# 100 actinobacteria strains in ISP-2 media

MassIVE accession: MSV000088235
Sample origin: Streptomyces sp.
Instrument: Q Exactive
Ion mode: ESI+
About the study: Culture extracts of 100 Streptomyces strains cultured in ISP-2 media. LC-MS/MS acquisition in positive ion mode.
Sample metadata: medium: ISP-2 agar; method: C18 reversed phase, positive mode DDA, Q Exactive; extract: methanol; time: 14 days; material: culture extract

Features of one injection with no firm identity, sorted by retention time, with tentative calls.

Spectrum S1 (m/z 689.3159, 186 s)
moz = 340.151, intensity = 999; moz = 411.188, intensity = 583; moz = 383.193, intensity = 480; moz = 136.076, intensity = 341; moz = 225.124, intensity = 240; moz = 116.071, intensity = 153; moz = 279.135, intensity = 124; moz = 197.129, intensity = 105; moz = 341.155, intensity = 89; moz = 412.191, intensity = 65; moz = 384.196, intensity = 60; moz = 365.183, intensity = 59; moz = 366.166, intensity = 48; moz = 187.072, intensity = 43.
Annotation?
Ion C32H45N6O11+, likely [M+H]+ of C32H44N6O11; structure open. Class: Polypeptides.
Peak formulas, by exact mass: 116.071 C5H10NO2+; 136.076 C8H10NO+; 197.129 C10H17N2O2+; 225.124 C11H17N2O3+; 340.151 C15H22N3O6+; 366.166 C17H24N3O6+

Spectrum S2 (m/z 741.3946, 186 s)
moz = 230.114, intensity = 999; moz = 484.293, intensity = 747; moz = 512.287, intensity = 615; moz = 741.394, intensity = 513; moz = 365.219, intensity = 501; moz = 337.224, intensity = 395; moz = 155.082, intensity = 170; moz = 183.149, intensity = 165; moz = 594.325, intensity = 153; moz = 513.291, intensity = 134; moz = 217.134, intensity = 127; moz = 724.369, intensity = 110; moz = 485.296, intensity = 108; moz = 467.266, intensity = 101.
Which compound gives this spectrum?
[M+H]+ of C36H52N8O9; a weak lead is CCC(C)C(NC(=O)C1CCCN1C(=O)CNC(=O)C1CCCN1C(=O)C(N)Cc1ccccc1)C(=O)N1CCCC1C(=O)NC(CC(N)=O)C(=O)O or something close to it.
Possible structures for C36H52N8O9 [M+H]+ (probability): CCC(C)C(NC(=O)C1CCCN1C(=O)CNC(=O)C1CCCN1C(=O)C(N)Cc1ccccc1)C(=O)N1CCCC1C(=O)NC(CC(N)=O)C(=O)O: 55%; CC(C)CC(NC(=O)C1CCCN1C(=O)CNC(=O)C1CCCN1C(=O)C(N)Cc1ccccc1)C(=O)N1CCCC1C(=O)NC(CC(N)=O)C(=O)O (in silico): 3%; none of these: 42%
Peak formulas, by exact mass: 155.082 C7H11N2O2+; 183.149 C10H19N2O+; 217.134 C13H17N2O+; 724.369 C36H50N7O9+; 741.394 C36H53N8O9+ precursor

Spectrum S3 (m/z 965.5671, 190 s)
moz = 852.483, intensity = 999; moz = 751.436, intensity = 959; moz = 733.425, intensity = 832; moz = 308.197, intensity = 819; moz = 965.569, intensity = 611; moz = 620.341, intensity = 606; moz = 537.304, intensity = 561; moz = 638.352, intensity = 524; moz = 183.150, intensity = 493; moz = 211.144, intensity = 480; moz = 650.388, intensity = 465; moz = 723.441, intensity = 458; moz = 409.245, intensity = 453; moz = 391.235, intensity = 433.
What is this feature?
Ion C45H77N10O13+, likely [M+H]+ of C45H76N10O13; structure open. Class: Polypeptides.
Possible structures for C45H76N10O13 [M+H]+ (probability): CCC(C)C(N)C(=O)N1CCCC1C(=O)N1CCCC1C(=O)NC(CC(C)C)C(=O)NC(C(=O)NC(CCC(N)=O)C(=O)NC(C(=O)N1CCCC1C(=O)NC(C(=O)O)C(C)C)C(C)O)C(C)O: 51%; none of these: 49%
Peak formulas, by exact mass: 183.150 C10H19N2O+; 211.144 C11H19N2O2+; 308.197 C16H26N3O3+; 965.569 C45H77N10O13+ precursor

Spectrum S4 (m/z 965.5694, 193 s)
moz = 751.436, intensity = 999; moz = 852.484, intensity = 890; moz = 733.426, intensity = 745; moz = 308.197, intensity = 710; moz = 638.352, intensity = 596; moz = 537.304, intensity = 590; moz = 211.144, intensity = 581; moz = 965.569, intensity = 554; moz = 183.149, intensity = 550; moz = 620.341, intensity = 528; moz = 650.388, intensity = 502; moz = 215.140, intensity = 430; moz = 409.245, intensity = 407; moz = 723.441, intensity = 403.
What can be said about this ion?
Ion C45H77N10O13+, likely [M+H]+ of C45H76N10O13; structure open. Class: Polypeptides.
Possible structures for C45H76N10O13 [M+H]+ (probability): CCC(C)C(N)C(=O)N1CCCC1C(=O)N1CCCC1C(=O)NC(CC(C)C)C(=O)NC(C(=O)NC(CCC(N)=O)C(=O)NC(C(=O)N1CCCC1C(=O)NC(C(=O)O)C(C)C)C(C)O)C(C)O: 51%; none of these: 49%
Peak formulas, by exact mass: 183.149 C10H19N2O+; 211.144 C11H19N2O2+; 215.140 C10H19N2O3+; 308.197 C16H26N3O3+; 965.569 C45H77N10O13+ precursor

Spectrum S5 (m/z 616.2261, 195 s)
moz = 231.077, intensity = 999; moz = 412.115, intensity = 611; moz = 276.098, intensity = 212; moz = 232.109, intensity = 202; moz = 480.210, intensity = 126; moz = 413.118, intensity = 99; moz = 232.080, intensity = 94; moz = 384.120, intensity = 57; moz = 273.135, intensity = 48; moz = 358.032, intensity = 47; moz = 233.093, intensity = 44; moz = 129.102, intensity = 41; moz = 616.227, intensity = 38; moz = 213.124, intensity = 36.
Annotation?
Best ion formula, uncertain: C28H34N5O11+.
Peak formulas, by exact mass: 129.102 C6H13N2O+; 231.077 C12H11N2O3+; 232.109 C12H14N3O2+; 233.093 C12H13N2O3+; 276.098 C13H14N3O4+; 358.032 C15H8N3O8+; 384.120 C19H18N3O6+; 412.115 C20H18N3O7+; 480.210 C21H30N5O8+; 616.227 C28H34N5O11+ precursor

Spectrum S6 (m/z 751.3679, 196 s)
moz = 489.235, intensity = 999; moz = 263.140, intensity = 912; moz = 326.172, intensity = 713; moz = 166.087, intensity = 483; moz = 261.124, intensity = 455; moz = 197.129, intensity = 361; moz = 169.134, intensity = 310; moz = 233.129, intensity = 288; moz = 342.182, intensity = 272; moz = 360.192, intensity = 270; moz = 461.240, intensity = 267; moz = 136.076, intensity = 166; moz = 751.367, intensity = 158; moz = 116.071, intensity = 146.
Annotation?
Likely CC(C)C(NC(=O)C1CCCN1C(=O)C(N)Cc1ccc(O)cc1)C(=O)NC(CCC(=O)O)C(=O)N1CCCC1C(=O)NC(Cc1ccccc1)C(=O)O or a close isomer (C38H50N6O10, [M+H]+). Class: Carboxylic acids and derivatives.
Possible structures for C38H50N6O10 [M+H]+ (probability): CC(C)C(NC(=O)C1CCCN1C(=O)C(N)Cc1ccc(O)cc1)C(=O)NC(CCC(=O)O)C(=O)N1CCCC1C(=O)NC(Cc1ccccc1)C(=O)O: 79%; none of these: 21%
Peak formulas, by exact mass: 116.071 C5H10NO2+; 136.076 C8H10NO+; 166.087 C9H12NO2+; 169.134 C9H17N2O+; 197.129 C10H17N2O2+; 233.129 C13H17N2O2+; 261.124 C14H17N2O3+; 263.140 C14H19N2O3+; 326.172 C15H24N3O5+; 342.182 C19H24N3O3+; 360.192 C19H26N3O4+; 489.235 C24H33N4O7+; 751.367 C38H51N6O10+ precursor

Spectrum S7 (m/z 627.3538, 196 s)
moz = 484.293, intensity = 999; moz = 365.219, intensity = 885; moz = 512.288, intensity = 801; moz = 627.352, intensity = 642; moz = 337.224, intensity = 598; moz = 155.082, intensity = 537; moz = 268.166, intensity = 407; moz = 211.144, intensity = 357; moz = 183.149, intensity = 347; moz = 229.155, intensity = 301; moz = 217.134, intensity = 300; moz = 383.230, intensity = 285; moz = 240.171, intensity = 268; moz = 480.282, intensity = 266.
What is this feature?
Ion C32H47N6O7+, likely [M+H]+ of C32H46N6O7; structure open. Class: Polypeptides.
Possible structures for C32H46N6O7 [M+H]+ (probability): CCC(C)C(NC(=O)C1CCCN1C(=O)CNC(=O)C1CCCN1C(=O)C(N)Cc1ccccc1)C(=O)N1CCCC1C(=O)O (in silico): 7%; CC(C)CC(NC(=O)C1CCCN1C(=O)CNC(=O)C1CCCN1C(=O)C(N)Cc1ccccc1)C(=O)N1CCCC1C(=O)O (in silico): 5%; none of these: 88%
Peak formulas, by exact mass: 155.082 C7H11N2O2+; 183.149 C10H19N2O+; 211.144 C11H19N2O2+; 217.134 C13H17N2O+; 229.155 C11H21N2O3+; 240.171 C12H22N3O2+; 268.166 C13H22N3O3+; 365.219 C18H29N4O4+; 383.230 C18H31N4O5+; 480.282 C23H38N5O6+; 484.293 C26H38N5O4+; 512.288 C27H38N5O5+; 627.352 C32H47N6O7+ precursor

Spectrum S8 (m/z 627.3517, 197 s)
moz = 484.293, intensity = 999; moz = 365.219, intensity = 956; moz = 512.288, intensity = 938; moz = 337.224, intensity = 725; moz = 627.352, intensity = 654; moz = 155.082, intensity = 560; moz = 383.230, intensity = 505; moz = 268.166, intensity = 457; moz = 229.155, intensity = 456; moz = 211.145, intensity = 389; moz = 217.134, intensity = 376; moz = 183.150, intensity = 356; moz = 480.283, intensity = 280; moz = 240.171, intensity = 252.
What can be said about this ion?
Ion C32H47N6O7+, likely [M+H]+ of C32H46N6O7; structure open. Class: Polypeptides.
Possible structures for C32H46N6O7 [M+H]+ (probability): CCC(C)C(NC(=O)C1CCCN1C(=O)CNC(=O)C1CCCN1C(=O)C(N)Cc1ccccc1)C(=O)N1CCCC1C(=O)O (in silico): 7%; CC(C)CC(NC(=O)C1CCCN1C(=O)CNC(=O)C1CCCN1C(=O)C(N)Cc1ccccc1)C(=O)N1CCCC1C(=O)O (in silico): 5%; none of these: 88%
Peak formulas, by exact mass: 155.082 C7H11N2O2+; 183.150 C10H19N2O+; 211.145 C11H19N2O2+; 217.134 C13H17N2O+; 229.155 C11H21N2O3+; 240.171 C12H22N3O2+; 268.166 C13H22N3O3+; 337.224 C17H29N4O3+; 365.219 C18H29N4O4+; 383.230 C18H31N4O5+; 480.283 C23H38N5O6+; 484.293 C26H38N5O4+; 512.288 C27H38N5O5+; 627.352 C32H47N6O7+ precursor

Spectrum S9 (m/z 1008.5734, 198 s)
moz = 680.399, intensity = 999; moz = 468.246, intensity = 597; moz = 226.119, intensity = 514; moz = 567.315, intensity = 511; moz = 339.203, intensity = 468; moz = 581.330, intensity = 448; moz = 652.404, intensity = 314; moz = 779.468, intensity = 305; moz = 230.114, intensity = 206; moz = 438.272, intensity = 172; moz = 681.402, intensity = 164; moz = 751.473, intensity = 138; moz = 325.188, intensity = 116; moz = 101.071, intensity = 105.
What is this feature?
[M+H]+ of C46H77N11O14; a weak lead is CCC(C)C(NC(=O)C(CCC(=O)O)NC(=O)C(CC(C)C)NC(=O)C(CCC(N)=O)NC(=O)C1CCCN1C(=O)C(N)C(C)C)C(=O)NC(C(=O)N1CCCC1C(=O)NC(CC(N)=O)C(=O)O)C(C)C or something close to it.
Possible structures for C46H77N11O14 [M+H]+ (probability): CCC(C)C(NC(=O)C(CCC(=O)O)NC(=O)C(CC(C)C)NC(=O)C(CCC(N)=O)NC(=O)C1CCCN1C(=O)C(N)C(C)C)C(=O)NC(C(=O)N1CCCC1C(=O)NC(CC(N)=O)C(=O)O)C(C)C: 26%; none of these: 74%
Peak formulas, by exact mass: 101.071 C4H9N2O+; 226.119 C10H16N3O3+

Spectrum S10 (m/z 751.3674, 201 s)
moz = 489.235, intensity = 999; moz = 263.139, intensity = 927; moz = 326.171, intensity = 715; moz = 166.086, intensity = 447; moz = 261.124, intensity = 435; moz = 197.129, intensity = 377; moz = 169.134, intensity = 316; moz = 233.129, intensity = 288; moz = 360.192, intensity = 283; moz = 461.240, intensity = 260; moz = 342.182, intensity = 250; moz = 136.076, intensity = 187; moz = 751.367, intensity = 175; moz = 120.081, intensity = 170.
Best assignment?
Likely CC(C)C(NC(=O)C1CCCN1C(=O)C(N)Cc1ccc(O)cc1)C(=O)NC(CCC(=O)O)C(=O)N1CCCC1C(=O)NC(Cc1ccccc1)C(=O)O or a close isomer (C38H50N6O10, [M+H]+). Class: Carboxylic acids and derivatives.
Possible structures for C38H50N6O10 [M+H]+ (probability): CC(C)C(NC(=O)C1CCCN1C(=O)C(N)Cc1ccc(O)cc1)C(=O)NC(CCC(=O)O)C(=O)N1CCCC1C(=O)NC(Cc1ccccc1)C(=O)O: 79%; none of these: 21%
Peak formulas, by exact mass: 120.081 C8H10N+; 136.076 C8H10NO+; 166.086 C9H12NO2+; 169.134 C9H17N2O+; 197.129 C10H17N2O2+; 233.129 C13H17N2O2+; 261.124 C14H17N2O3+; 263.139 C14H19N2O3+; 326.171 C15H24N3O5+; 342.182 C19H24N3O3+; 360.192 C19H26N3O4+; 489.235 C24H33N4O7+; 751.367 C38H51N6O10+ precursor

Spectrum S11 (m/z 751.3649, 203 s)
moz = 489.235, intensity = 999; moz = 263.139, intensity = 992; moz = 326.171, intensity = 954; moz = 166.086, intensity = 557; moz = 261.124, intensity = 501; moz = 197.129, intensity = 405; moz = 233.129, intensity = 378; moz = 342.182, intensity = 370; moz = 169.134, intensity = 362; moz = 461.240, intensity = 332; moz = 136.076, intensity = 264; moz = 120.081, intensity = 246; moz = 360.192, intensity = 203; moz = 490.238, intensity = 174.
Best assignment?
Likely CC(C)C(NC(=O)C1CCCN1C(=O)C(N)Cc1ccc(O)cc1)C(=O)NC(CCC(=O)O)C(=O)N1CCCC1C(=O)NC(Cc1ccccc1)C(=O)O or a close isomer (C38H50N6O10, [M+H]+). Class: Carboxylic acids and derivatives.
Possible structures for C38H50N6O10 [M+H]+ (probability): CC(C)C(NC(=O)C1CCCN1C(=O)C(N)Cc1ccc(O)cc1)C(=O)NC(CCC(=O)O)C(=O)N1CCCC1C(=O)NC(Cc1ccccc1)C(=O)O: 78%; none of these: 22%
Peak formulas, by exact mass: 120.081 C8H10N+; 136.076 C8H10NO+; 166.086 C9H12NO2+; 169.134 C9H17N2O+; 197.129 C10H17N2O2+; 233.129 C13H17N2O2+; 261.124 C14H17N2O3+; 263.139 C14H19N2O3+; 326.171 C15H24N3O5+; 342.182 C19H24N3O3+; 360.192 C19H26N3O4+; 489.235 C24H33N4O7+

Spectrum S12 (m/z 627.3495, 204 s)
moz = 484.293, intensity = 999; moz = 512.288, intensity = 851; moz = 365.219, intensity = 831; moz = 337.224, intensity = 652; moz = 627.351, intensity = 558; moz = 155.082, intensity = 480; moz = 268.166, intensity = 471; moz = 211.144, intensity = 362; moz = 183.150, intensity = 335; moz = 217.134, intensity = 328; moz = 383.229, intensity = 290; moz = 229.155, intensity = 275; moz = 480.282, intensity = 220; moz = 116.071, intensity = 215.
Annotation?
Ion C32H47N6O7+, likely [M+H]+ of C32H46N6O7; structure open. Class: Polypeptides.
Possible structures for C32H46N6O7 [M+H]+ (probability): CCC(C)C(NC(=O)C1CCCN1C(=O)CNC(=O)C1CCCN1C(=O)C(N)Cc1ccccc1)C(=O)N1CCCC1C(=O)O (in silico): 7%; CC(C)CC(NC(=O)C1CCCN1C(=O)CNC(=O)C1CCCN1C(=O)C(N)Cc1ccccc1)C(=O)N1CCCC1C(=O)O (in silico): 5%; none of these: 88%
Peak formulas, by exact mass: 116.071 C5H10NO2+; 155.082 C7H11N2O2+; 183.150 C10H19N2O+; 211.144 C11H19N2O2+; 217.134 C13H17N2O+; 229.155 C11H21N2O3+; 268.166 C13H22N3O3+; 365.219 C18H29N4O4+; 383.229 C18H31N4O5+; 480.282 C23H38N5O6+; 484.293 C26H38N5O4+; 512.288 C27H38N5O5+; 627.351 C32H47N6O7+ precursor

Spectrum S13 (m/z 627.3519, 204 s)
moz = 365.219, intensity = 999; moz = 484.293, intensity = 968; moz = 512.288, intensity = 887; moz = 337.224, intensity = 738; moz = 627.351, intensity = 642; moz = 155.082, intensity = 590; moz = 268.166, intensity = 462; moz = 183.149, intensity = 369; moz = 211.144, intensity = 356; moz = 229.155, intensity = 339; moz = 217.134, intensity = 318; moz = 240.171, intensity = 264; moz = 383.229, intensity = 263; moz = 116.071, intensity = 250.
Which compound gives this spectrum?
Ion C32H47N6O7+, likely [M+H]+ of C32H46N6O7; structure open. Class: Polypeptides.
Possible structures for C32H46N6O7 [M+H]+ (probability): CCC(C)C(NC(=O)C1CCCN1C(=O)CNC(=O)C1CCCN1C(=O)C(N)Cc1ccccc1)C(=O)N1CCCC1C(=O)O (in silico): 7%; CC(C)CC(NC(=O)C1CCCN1C(=O)CNC(=O)C1CCCN1C(=O)C(N)Cc1ccccc1)C(=O)N1CCCC1C(=O)O (in silico): 5%; none of these: 88%
Peak formulas, by exact mass: 116.071 C5H10NO2+; 155.082 C7H11N2O2+; 183.149 C10H19N2O+; 211.144 C11H19N2O2+; 217.134 C13H17N2O+; 229.155 C11H21N2O3+; 240.171 C12H22N3O2+; 268.166 C13H22N3O3+; 365.219 C18H29N4O4+; 383.229 C18H31N4O5+; 484.293 C26H38N5O4+; 512.288 C27H38N5O5+; 627.351 C32H47N6O7+ precursor

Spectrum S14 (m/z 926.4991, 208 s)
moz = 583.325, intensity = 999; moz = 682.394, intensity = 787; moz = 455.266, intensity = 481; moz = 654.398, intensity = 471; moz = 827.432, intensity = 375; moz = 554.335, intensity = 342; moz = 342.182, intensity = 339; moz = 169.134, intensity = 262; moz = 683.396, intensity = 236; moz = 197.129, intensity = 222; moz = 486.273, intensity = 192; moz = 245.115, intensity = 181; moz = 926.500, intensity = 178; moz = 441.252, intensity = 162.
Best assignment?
[M+H]+ of C45H67N9O12; a weak lead is CCC(C)C(NC(=O)C(Cc1ccccc1)NC(=O)C1CCCN1C(=O)C1CCCN1C(=O)C(N)C(C)C)C(=O)NC(CCC(N)=O)C(=O)N1CCCC1C(=O)NC(CCC(=O)O)C(=O)O or something close to it.
Peak formulas, by exact mass: 169.134 C9H17N2O+; 197.129 C10H17N2O2+; 245.115 C11H13N6O+; 342.182 C19H24N3O3+; 827.432 C40H59N8O11+; 926.500 C45H68N9O12+ precursor

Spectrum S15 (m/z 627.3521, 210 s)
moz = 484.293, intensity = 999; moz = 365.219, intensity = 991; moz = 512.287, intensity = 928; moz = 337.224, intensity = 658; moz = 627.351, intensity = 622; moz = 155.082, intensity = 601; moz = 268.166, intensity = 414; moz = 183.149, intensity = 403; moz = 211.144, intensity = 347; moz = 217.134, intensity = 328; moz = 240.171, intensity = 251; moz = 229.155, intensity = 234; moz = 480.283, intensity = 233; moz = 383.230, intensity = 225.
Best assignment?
Ion C32H47N6O7+, likely [M+H]+ of C32H46N6O7; structure open. Class: Polypeptides.
Possible structures for C32H46N6O7 [M+H]+ (probability): CCC(C)C(NC(=O)C1CCCN1C(=O)CNC(=O)C1CCCN1C(=O)C(N)Cc1ccccc1)C(=O)N1CCCC1C(=O)O (in silico): 7%; CC(C)CC(NC(=O)C1CCCN1C(=O)CNC(=O)C1CCCN1C(=O)C(N)Cc1ccccc1)C(=O)N1CCCC1C(=O)O (in silico): 5%; none of these: 88%
Peak formulas, by exact mass: 155.082 C7H11N2O2+; 183.149 C10H19N2O+; 211.144 C11H19N2O2+; 217.134 C13H17N2O+; 229.155 C11H21N2O3+; 240.171 C12H22N3O2+; 268.166 C13H22N3O3+; 365.219 C18H29N4O4+; 383.230 C18H31N4O5+; 480.283 C23H38N5O6+; 484.293 C26H38N5O4+; 512.287 C27H38N5O5+; 627.351 C32H47N6O7+ precursor

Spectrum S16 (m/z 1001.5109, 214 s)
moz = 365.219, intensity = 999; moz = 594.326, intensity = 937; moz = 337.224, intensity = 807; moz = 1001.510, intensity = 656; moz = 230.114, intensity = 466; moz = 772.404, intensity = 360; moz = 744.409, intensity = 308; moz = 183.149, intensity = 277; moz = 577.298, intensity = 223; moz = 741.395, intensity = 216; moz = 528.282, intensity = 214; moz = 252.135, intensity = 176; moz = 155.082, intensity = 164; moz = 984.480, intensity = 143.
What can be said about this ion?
[M+H]+ of C50H68N10O12; a weak lead is CCC(C)C(NC(=O)C1CCCN1C(=O)CNC(=O)C1CCCN1C(=O)C(Cc1ccccc1)NC(=O)C1CCCN1C(=O)C(N)Cc1ccc(O)cc1)C(=O)N1CCCC1C(=O)NC(CC(N)=O)C(=O)O or something close to it. Class: Carboxylic acids and derivatives.
Possible structures for C50H68N10O12 [M+H]+ (probability): CCC(C)C(NC(=O)C1CCCN1C(=O)CNC(=O)C1CCCN1C(=O)C(Cc1ccccc1)NC(=O)C1CCCN1C(=O)C(N)Cc1ccc(O)cc1)C(=O)N1CCCC1C(=O)NC(CC(N)=O)C(=O)O: 38%; none of these: 62%
Peak formulas, by exact mass: 155.082 C7H11N2O2+; 183.149 C10H19N2O+; 252.135 C12H18N3O3+; 337.224 C17H29N4O3+; 984.480 C50H66N9O12+; 1001.510 C50H69N10O12+ precursor

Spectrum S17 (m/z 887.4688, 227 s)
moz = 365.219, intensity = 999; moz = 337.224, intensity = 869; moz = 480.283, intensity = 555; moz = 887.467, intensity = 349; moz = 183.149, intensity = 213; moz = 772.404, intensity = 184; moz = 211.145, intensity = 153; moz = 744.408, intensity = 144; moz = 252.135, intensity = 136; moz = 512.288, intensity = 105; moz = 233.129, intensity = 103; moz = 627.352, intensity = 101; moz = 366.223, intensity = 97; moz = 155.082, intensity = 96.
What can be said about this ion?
Ion C46H63N8O10+, likely [M+H]+ of C46H62N8O10; structure open. Class: Carboxylic acids and derivatives.
Possible structures for C46H62N8O10 [M+H]+ (probability): CCC(C)C(NC(=O)C1CCCN1C(=O)CNC(=O)C1CCCN1C(=O)C(Cc1ccccc1)NC(=O)C1CCCN1C(=O)C(N)Cc1ccc(O)cc1)C(=O)N1CCCC1C(=O)O: 30%; CC(C)CC(NC(=O)C1CCCN1C(=O)CNC(=O)C1CCCN1C(=O)C(Cc1ccccc1)NC(=O)C1CCCN1C(=O)C(N)Cc1ccc(O)cc1)C(=O)N1CCCC1C(=O)O (in silico): 3%; none of these: 67%
Peak formulas, by exact mass: 155.082 C7H11N2O2+; 183.149 C10H19N2O+; 211.145 C11H19N2O2+; 233.129 C13H17N2O2+; 252.135 C12H18N3O3+; 887.467 C46H63N8O10+ precursor

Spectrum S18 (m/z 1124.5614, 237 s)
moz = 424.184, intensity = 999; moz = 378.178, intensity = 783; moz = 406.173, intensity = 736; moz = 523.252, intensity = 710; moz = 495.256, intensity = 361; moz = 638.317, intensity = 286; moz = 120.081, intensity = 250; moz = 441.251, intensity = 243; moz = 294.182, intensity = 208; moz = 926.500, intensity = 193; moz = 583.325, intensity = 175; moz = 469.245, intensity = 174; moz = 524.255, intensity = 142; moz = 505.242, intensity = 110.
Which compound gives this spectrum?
By mass alone: 120.081 C8H10N+. Possible markers: 120.081 (phenylalanine immonium).

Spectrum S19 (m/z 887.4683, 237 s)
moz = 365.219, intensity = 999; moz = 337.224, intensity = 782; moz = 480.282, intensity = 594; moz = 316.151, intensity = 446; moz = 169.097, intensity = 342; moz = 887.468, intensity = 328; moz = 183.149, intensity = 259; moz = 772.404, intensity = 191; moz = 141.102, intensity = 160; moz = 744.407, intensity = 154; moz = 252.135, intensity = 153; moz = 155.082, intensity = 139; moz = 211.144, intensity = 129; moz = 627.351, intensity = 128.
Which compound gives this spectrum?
Ion C46H63N8O10+, likely [M+H]+ of C46H62N8O10; structure open.
Possible structures for C46H62N8O10 [M+H]+ (probability): CCC(C)C(NC(=O)C1CCCN1C(=O)CNC(=O)C1CCCN1C(=O)C(Cc1ccccc1)NC(=O)C1CCCN1C(=O)C(N)Cc1ccc(O)cc1)C(=O)N1CCCC1C(=O)O: 30%; CC(C)CC(NC(=O)C1CCCN1C(=O)CNC(=O)C1CCCN1C(=O)C(Cc1ccccc1)NC(=O)C1CCCN1C(=O)C(N)Cc1ccc(O)cc1)C(=O)N1CCCC1C(=O)O (in silico): 3%; none of these: 67%
Peak formulas, by exact mass: 141.102 C7H13N2O+; 155.082 C7H11N2O2+; 169.097 C8H13N2O2+; 183.149 C10H19N2O+; 211.144 C11H19N2O2+; 252.135 C12H18N3O3+; 887.468 C46H63N8O10+ precursor

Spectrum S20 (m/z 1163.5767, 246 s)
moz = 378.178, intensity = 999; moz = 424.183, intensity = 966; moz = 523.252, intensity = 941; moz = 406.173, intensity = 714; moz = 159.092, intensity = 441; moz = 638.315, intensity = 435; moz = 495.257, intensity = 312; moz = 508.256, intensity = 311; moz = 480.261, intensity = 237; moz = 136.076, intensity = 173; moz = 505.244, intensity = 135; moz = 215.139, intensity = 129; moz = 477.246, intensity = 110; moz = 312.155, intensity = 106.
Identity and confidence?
By mass alone: 159.092 C10H11N2+, 136.076 C8H10NO+. Possible markers: 159.092 (tryptophan immonium), 136.076 (tyrosine immonium).

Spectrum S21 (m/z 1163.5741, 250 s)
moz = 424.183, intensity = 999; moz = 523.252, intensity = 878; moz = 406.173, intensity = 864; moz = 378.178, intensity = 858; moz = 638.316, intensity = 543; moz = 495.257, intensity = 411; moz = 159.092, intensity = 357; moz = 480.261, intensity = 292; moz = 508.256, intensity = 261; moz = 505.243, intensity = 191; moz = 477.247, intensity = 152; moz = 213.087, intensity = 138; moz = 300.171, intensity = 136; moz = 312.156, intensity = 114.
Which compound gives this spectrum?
By mass alone: 159.092 C10H11N2+. Possible markers: 159.092 (tryptophan immonium).

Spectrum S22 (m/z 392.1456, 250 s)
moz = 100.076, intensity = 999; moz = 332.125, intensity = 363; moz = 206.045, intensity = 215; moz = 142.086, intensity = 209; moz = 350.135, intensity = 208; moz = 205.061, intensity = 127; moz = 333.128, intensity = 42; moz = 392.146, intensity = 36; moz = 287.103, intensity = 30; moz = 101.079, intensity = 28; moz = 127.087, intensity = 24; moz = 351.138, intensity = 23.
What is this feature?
Ion C18H22N3O7+, likely [M+H]+ of C18H21N3O7; structure open. Class: Carboxylic acids and derivatives.
Possible structures for C18H21N3O7 [M+H]+ (probability): CC(=O)N(O)CCCCC(NC(=O)c1coc(-c2ccccc2O)n1)C(=O)O (in silico): 19%; none of these: 81%
Peak formulas, by exact mass: 100.076 C5H10NO+; 142.086 C7H12NO2+; 205.061 C10H9N2O3+; 206.045 C10H8NO4+; 332.125 C16H18N3O5+; 350.135 C16H20N3O6+; 392.146 C18H22N3O7+ precursor

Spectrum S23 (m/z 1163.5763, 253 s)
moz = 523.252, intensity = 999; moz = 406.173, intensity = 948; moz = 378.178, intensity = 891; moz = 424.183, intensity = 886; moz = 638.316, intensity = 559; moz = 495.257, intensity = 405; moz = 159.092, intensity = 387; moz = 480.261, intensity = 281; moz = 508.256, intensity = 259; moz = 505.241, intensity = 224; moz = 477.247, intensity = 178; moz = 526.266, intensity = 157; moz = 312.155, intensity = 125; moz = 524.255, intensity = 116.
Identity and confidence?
By mass alone: 159.092 C10H11N2+. Possible markers: 159.092 (tryptophan immonium).

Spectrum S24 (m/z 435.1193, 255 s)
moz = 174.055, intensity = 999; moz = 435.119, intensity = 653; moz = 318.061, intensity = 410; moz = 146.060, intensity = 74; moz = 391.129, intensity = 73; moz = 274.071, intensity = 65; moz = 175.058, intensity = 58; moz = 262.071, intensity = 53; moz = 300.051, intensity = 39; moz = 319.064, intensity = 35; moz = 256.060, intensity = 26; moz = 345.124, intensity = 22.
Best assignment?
Ranked ion formulas (unconfirmed): C23H19N2O7+ 0.76. The first would be C23H18N2O7 as [M+H]+. If C23H19N2O7+: fragment formulas: 391.129 C22H19N2O5+, 318.061 C15H12NO7+, 274.071 C14H12NO5+, 262.071 C13H12NO5+, 174.055 C10H8NO2+, 146.060 C9H8NO+.

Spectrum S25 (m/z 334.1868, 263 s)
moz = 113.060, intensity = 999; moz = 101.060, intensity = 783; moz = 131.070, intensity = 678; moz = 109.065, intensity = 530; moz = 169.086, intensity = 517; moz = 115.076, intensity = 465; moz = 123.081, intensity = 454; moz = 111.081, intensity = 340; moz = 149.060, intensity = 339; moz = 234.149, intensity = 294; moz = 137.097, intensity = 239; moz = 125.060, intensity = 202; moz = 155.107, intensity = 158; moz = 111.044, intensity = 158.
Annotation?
Best ion formula, uncertain: C15H28NO7+.
Peak formulas, by exact mass: 101.060 C5H9O2+; 109.065 C7H9O+; 111.044 C6H7O2+; 111.081 C7H11O+; 113.060 C6H9O2+; 115.076 C6H11O2+; 123.081 C8H11O+; 125.060 C7H9O2+; 131.070 C6H11O3+; 137.097 C9H13O+; 149.060 C9H9O2+; 155.107 C9H15O2+; 169.086 C9H13O3+; 234.149 C14H20NO2+

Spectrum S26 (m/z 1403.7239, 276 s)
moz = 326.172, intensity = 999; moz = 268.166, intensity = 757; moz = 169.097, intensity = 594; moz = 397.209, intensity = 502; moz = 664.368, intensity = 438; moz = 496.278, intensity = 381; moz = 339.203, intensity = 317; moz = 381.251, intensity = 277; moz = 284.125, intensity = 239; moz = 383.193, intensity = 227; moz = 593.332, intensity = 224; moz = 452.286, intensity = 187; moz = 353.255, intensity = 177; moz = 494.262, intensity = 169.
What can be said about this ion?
By mass alone: 169.097 C8H13N2O2+.

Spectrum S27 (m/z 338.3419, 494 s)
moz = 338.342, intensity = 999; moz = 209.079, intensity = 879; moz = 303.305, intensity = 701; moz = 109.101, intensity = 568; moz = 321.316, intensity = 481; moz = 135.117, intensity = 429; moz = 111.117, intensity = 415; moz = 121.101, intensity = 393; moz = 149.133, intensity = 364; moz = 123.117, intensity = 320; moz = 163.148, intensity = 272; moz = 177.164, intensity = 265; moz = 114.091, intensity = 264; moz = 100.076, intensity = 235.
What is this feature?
A weak lead: FA 22:1 amide, C22H43NO, [M+H]+.
Peak formulas, by exact mass: 100.076 C5H10NO+; 109.101 C8H13+; 111.117 C8H15+; 114.091 C6H12NO+; 121.101 C9H13+; 123.117 C9H15+; 135.117 C10H15+; 149.133 C11H17+; 163.148 C12H19+; 177.164 C13H21+; 303.305 C22H39+; 321.316 C22H41O+; 338.342 C22H44NO+ precursor

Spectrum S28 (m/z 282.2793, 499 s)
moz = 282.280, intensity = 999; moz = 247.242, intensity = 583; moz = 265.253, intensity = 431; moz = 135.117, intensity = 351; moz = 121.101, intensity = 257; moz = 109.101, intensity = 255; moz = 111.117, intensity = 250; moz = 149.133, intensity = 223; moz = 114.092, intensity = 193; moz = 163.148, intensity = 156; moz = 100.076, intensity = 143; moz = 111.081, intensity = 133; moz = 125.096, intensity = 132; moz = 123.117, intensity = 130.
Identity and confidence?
A weak lead: FA 18:1 amide, C18H35NO, [M+H]+.
Peak formulas, by exact mass: 100.076 C5H10NO+; 109.101 C8H13+; 111.081 C7H11O+; 111.117 C8H15+; 114.092 C6H12NO+; 121.101 C9H13+; 123.117 C9H15+; 125.096 C8H13O+; 135.117 C10H15+; 149.133 C11H17+; 247.242 C18H31+; 265.253 C18H33O+; 282.280 C18H36NO+ precursor

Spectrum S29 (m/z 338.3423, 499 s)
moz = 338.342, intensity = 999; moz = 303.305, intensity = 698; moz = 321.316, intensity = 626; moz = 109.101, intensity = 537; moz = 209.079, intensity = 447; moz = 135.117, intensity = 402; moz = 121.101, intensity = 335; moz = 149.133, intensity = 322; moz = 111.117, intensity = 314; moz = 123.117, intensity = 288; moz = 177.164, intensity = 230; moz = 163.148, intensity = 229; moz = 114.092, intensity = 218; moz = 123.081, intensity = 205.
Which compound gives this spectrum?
A weak lead: FA 22:1 amide, C22H43NO, [M+H]+.
Peak formulas, by exact mass: 109.101 C8H13+; 111.117 C8H15+; 114.092 C6H12NO+; 121.101 C9H13+; 123.081 C8H11O+; 123.117 C9H15+; 135.117 C10H15+; 149.133 C11H17+; 163.148 C12H19+; 177.164 C13H21+; 303.305 C22H39+; 321.316 C22H41O+; 338.342 C22H44NO+ precursor
